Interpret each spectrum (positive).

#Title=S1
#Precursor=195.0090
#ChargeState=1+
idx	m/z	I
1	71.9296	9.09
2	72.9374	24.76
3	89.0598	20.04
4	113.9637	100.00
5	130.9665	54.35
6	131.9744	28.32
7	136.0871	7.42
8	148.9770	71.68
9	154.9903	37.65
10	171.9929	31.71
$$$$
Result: Likely inorganic or metal-containing ion. Estimated probability 0.80. Eluted at 12.1 min.

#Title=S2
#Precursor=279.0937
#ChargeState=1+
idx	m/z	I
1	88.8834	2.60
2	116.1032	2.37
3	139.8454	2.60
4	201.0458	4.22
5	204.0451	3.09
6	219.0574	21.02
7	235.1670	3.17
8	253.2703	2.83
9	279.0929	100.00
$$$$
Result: Losses from the precursor: C6H6 to 201.0458. Tentative formulas, best first: C14H13F2N2O2+ (score 0.18, explains 51%). Eluted at 12.0 min.

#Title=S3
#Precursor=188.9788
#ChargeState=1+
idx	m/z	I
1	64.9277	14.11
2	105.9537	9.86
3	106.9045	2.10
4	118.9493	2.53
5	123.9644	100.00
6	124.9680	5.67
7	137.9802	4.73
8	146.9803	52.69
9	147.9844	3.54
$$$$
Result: Likely inorganic or metal-containing ion. Estimated probability 0.80. Eluted at 12.2 min.

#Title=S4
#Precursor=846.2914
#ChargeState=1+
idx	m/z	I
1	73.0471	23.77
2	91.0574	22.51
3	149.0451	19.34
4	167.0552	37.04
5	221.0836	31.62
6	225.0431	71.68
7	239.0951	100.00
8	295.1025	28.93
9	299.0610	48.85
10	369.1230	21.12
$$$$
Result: Likely siloxane background ion. Estimated probability 0.95. Eluted at 11.8 min.

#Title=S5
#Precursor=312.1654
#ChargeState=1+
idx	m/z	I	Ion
1	73.0287	100.00	C3H5O2+
2	89.0598	36.30	C4H9O2+
3	133.0859	24.54	C6H13O3+
4	149.8099	5.78
5	239.1491	37.89	C10H23O6+ (C2H3NO2 lost)
$$$$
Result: Ion C12H26NO8+, likely [M+NH4]+ of C12H22O8; structure open. Estimated probability 0.74. Eluted at 12.5 min.
Possible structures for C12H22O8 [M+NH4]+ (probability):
- O=COCCOCCOCCOCCOCCOC=O (in silico) (18%)
- not listed (82%)

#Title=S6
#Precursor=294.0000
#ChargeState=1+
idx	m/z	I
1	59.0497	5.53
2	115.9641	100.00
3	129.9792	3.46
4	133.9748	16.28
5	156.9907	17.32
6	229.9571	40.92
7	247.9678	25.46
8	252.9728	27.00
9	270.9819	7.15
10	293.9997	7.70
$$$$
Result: Likely inorganic or metal-containing ion. Estimated probability 0.80. Eluted at 12.0 min.

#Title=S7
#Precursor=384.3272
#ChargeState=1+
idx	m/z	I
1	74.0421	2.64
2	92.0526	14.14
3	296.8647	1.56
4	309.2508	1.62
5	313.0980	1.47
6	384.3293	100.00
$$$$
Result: Best ion formula, uncertain: C26H42NO+. Eluted at 11.9 min.

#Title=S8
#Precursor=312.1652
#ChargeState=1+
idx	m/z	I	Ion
1	73.0286	100.00	C3H5O2+
2	89.0597	42.72	C4H9O2+
3	133.0856	26.12	C6H13O3+
4	231.2888	6.35
5	239.1487	36.16	C10H23O6+ (C2H3NO2 lost)
$$$$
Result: Ion C12H26NO8+, likely [M+NH4]+ of C12H22O8; structure open. Estimated probability 0.74. Eluted at 11.6 min.
Possible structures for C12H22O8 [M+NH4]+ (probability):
- O=COCCOCCOCCOCCOCCOC=O (in silico) (18%)
- not listed (82%)

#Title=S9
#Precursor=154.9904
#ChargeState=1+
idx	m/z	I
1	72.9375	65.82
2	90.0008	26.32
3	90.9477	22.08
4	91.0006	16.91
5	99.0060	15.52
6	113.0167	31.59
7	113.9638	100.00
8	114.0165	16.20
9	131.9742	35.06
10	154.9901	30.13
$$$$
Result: Likely iron adduct ion: FeC4H7N2O+. Estimated probability 0.91. Eluted at 12.2 min.

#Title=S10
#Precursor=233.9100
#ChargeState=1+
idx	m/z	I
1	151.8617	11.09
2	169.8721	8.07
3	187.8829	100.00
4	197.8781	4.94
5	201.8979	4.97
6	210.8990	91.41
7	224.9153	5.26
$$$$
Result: Likely inorganic or metal-containing ion. Estimated probability 0.80. Eluted at 12.0 min.

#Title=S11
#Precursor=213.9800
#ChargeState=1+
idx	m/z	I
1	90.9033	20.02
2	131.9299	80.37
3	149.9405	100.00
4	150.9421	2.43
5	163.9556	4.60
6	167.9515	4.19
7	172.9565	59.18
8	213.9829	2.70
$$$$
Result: Likely inorganic or metal-containing ion. Estimated probability 0.80. Eluted at 12.0 min.

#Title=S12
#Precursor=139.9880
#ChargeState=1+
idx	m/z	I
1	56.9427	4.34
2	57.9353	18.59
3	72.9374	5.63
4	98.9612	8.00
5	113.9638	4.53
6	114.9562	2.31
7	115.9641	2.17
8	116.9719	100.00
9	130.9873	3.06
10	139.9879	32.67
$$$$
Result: Likely inorganic or metal-containing ion. Estimated probability 0.80. Eluted at 12.3 min.

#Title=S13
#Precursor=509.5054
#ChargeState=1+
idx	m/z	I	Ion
1	226.2164	8.77	C14H28NO+
2	253.2642	28.34	C16H33N2+
3	254.2476	97.31	C16H32NO+
4	255.2526	4.18
5	271.2748	20.00	C16H35N2O+
6	281.2933	26.10	C18H37N2+
7	282.2784	100.00	C18H36NO+
8	283.2822	5.12
9	299.3058	20.89	C18H39N2O+
10	310.3113	17.52	C20H40NO+
$$$$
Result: [M+H]+ of C32H64N2O2; a weak lead is N-[2-(tetradecanoylamino)ethyl]hexadecanamide, CCCCCCCCCCCCCCCC(=O)NCCNC(=O)CCCCCCCCCCCCC or something close to it. Estimated probability 0.51. Eluted at 12.0 min.
Possible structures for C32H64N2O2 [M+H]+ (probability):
- N-[2-(tetradecanoylamino)ethyl]hexadecanamide, CCCCCCCCCCCCCCCC(=O)NCCNC(=O)CCCCCCCCCCCCC (31%)
- not listed (69%)

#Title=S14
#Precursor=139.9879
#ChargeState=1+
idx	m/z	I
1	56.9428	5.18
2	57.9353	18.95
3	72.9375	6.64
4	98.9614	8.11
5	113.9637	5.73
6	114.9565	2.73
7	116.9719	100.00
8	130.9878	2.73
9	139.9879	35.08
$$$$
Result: Likely inorganic or metal-containing ion. Estimated probability 0.80. Eluted at 11.8 min.

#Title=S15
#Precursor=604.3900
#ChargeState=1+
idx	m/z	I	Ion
1	87.0441	35.79	C4H7O2+
2	121.0651	17.66	C8H9O+
3	163.0751	11.20	C10H11O2+
4	177.1274	100.00	C12H17O+
5	178.1304	3.28
6	207.1016	51.07	C12H15O3+
7	219.1387	8.44	C14H19O2+
8	263.1642	57.08	C16H23O3+
9	264.1674	2.61
10	436.9837	2.36
$$$$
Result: Likely Cc1cc(CCC(=O)OCCOCCOCCOC(=O)CCc2cc(C)c(O)c(C(C)(C)C)c2)cc(C(C)(C)C)c1O (C34H50O8, [M+NH4]+). Estimated probability 0.85. Eluted at 11.7 min.
Possible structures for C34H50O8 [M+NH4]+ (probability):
- Cc1cc(CCC(=O)OCCOCCOCCOC(=O)CCc2cc(C)c(O)c(C(C)(C)C)c2)cc(C(C)(C)C)c1O (85%)
- not listed (15%)

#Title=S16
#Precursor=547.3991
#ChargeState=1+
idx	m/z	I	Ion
1	57.0704	24.87	C4H9+
2	71.0859	42.02	C5H11+
3	113.1325	9.52	C8H17+
4	193.0132	100.00	C9H5O5+
5	194.0172	4.11
6	234.0396	3.54
7	305.1380	93.12	C17H21O5+
8	306.1429	7.36
9	337.1631	2.05
10	346.1651	12.72
$$$$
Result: Ion C33H55O6+, likely [M+H]+ of C33H54O6; structure open. Class: Benzene and substituted derivatives. Estimated probability 1.00. Eluted at 11.8 min.
Possible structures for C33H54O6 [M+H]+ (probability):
- Tris(2-ethylhexyl)trimellitate, CCCCC(CC)COC(=O)c1ccc(C(=O)OCC(CC)CCCC)c(C(=O)OCC(CC)CCCC)c1 (30%)
- tris(6-methylheptyl) benzene-1,2,4-tricarboxylate, CC(C)CCCCCOC(=O)c1ccc(C(=O)OCCCCCC(C)C)c(C(=O)OCCCCCC(C)C)c1 (12%)
- trioctyl benzene-1,2,4-tricarboxylate, CCCCCCCCOC(=O)c1ccc(C(=O)OCCCCCCCC)c(C(=O)OCCCCCCCC)c1 (11%)
- tris(2-ethylhexyl) benzene-1,2,3-tricarboxylate, CCCCC(CC)COC(=O)c1cccc(C(=O)OCC(CC)CCCC)c1C(=O)OCC(CC)CCCC (4%)
- tris(6-methylheptyl) benzene-1,2,3-tricarboxylate, CC(C)CCCCCOC(=O)c1cccc(C(=O)OCCCCCC(C)C)c1C(=O)OCCCCCC(C)C (4%)
- not listed (39%)

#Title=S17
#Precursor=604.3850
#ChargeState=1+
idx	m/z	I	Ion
1	87.0442	30.71	C4H7O2+
2	121.0645	19.01	C8H9O+
3	163.0754	11.50	C10H11O2+
4	177.1274	100.00	C12H17O+
5	178.1314	3.87
6	207.1016	47.36	C12H15O3+
7	263.1637	49.58	C16H23O3+
8	466.9133	3.34
9	489.0004	3.28
10	547.0325	3.27
$$$$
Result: Likely Cc1cc(CCC(=O)OCCOCCOCCOC(=O)CCc2cc(C)c(O)c(C(C)(C)C)c2)cc(C(C)(C)C)c1O (C34H50O8, [M+NH4]+). Estimated probability 0.85. Eluted at 12.2 min.
Possible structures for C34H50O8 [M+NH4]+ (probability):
- Cc1cc(CCC(=O)OCCOCCOCCOC(=O)CCc2cc(C)c(O)c(C(C)(C)C)c2)cc(C(C)(C)C)c1O (85%)
- not listed (15%)

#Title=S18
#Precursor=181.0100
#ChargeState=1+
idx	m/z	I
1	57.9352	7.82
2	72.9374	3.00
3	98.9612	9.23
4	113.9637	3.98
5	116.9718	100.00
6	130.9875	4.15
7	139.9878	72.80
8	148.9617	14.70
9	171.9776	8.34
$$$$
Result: Likely inorganic or metal-containing ion. Estimated probability 0.80. Eluted at 11.6 min.

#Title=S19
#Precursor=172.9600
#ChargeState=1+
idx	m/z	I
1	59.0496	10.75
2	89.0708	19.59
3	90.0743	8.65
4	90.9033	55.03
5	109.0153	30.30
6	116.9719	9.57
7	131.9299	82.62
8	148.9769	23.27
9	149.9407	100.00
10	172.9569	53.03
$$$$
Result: Unassigned. Eluted at 12.4 min.

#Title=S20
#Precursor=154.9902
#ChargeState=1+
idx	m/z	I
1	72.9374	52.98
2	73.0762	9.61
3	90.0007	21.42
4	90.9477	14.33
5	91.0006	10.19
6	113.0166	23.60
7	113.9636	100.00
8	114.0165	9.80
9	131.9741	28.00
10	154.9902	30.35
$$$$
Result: Likely iron adduct ion: FeC4H7N2O+. Estimated probability 0.91. Eluted at 11.6 min.

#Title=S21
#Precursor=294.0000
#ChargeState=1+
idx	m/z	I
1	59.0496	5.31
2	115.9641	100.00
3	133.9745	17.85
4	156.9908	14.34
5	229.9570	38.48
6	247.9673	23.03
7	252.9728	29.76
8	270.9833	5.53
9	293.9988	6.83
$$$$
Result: Likely inorganic or metal-containing ion. Estimated probability 0.80. Eluted at 12.5 min.

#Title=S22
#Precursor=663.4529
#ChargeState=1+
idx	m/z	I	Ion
1	57.0704	26.42	C4H9+
2	327.0763	31.62	C18H16O4P+
3	383.1397	35.13	C22H24O4P+
4	439.2049	64.16	C26H32O4P+
5	440.2095	8.91
6	495.2662	100.00	C30H40O4P+
7	496.2745	17.33	C30H41O4P+•
8	551.3273	40.53	C34H48O4P+
9	607.3904	19.81	C38H56O4P+ (C4H8 lost)
10	625.8148	5.91
$$$$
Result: [M+H]+ of C42H63O4P; probably Tris(2,4-di-tert-butylphenyl)phosphate, CC(C)(C)c1ccc(OP(=O)(Oc2ccc(C(C)(C)C)cc2C(C)(C)C)Oc2ccc(C(C)(C)C)cc2C(C)(C)C)c(C(C)(C)C)c1 or a near isomer. Estimated probability 0.73. Eluted at 11.7 min.
Possible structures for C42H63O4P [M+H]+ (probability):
- Tris(2,4-di-tert-butylphenyl)phosphate, CC(C)(C)c1ccc(OP(=O)(Oc2ccc(C(C)(C)C)cc2C(C)(C)C)Oc2ccc(C(C)(C)C)cc2C(C)(C)C)c(C(C)(C)C)c1 (40%)
- not listed (60%)

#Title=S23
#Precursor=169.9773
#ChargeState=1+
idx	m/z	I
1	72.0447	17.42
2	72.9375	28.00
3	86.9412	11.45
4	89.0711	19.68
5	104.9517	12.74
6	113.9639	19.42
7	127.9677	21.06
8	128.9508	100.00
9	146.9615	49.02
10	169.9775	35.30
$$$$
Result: Likely inorganic or metal-containing ion. Estimated probability 0.80. Eluted at 11.9 min.

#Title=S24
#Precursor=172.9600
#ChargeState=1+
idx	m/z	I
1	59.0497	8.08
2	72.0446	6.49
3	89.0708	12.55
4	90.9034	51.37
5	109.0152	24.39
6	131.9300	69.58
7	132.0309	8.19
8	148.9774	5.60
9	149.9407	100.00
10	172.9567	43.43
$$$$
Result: Not annotated. Eluted at 11.9 min.

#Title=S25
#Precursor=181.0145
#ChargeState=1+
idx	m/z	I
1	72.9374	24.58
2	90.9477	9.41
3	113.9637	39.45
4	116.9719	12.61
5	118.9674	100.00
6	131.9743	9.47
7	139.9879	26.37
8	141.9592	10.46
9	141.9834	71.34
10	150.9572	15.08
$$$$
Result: Likely inorganic or metal-containing ion. Estimated probability 0.80. Eluted at 12.0 min.

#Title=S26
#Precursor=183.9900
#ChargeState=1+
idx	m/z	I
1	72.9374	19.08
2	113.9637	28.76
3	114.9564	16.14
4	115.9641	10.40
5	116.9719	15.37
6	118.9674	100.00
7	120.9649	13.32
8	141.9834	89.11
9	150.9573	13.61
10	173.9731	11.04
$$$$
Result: Likely inorganic or metal-containing ion. Estimated probability 0.80. Eluted at 12.2 min.

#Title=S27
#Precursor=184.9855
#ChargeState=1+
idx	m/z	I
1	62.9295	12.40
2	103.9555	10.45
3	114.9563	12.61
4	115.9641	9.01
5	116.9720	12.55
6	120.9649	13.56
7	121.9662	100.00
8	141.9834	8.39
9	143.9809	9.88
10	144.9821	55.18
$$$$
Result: Likely inorganic or metal-containing ion. Estimated probability 0.80. Eluted at 12.0 min.

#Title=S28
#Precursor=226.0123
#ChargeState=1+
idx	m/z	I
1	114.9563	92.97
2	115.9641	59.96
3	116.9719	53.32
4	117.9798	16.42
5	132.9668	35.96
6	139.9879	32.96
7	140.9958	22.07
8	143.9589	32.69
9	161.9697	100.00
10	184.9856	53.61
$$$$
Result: Likely inorganic or metal-containing ion. Estimated probability 0.80. Eluted at 12.3 min.

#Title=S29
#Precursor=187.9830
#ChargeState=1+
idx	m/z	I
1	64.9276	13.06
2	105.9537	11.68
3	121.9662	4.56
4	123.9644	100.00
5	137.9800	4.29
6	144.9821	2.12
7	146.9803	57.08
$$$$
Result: Likely inorganic or metal-containing ion. Estimated probability 0.80. Eluted at 11.7 min.

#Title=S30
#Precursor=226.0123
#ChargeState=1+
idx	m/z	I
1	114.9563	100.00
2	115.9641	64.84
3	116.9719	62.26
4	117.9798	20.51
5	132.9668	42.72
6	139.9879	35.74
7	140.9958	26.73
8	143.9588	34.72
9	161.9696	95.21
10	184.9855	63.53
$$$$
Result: Likely inorganic or metal-containing ion. Estimated probability 0.80. Eluted at 11.8 min.

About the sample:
Acquired on: Q Exactive
Study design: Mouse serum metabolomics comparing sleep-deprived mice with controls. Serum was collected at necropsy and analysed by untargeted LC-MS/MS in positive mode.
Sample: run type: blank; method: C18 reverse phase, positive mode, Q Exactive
Project: ONR Primary - plasma
Keywords: sleep, GNPS, plasma, metabolomics
Accession: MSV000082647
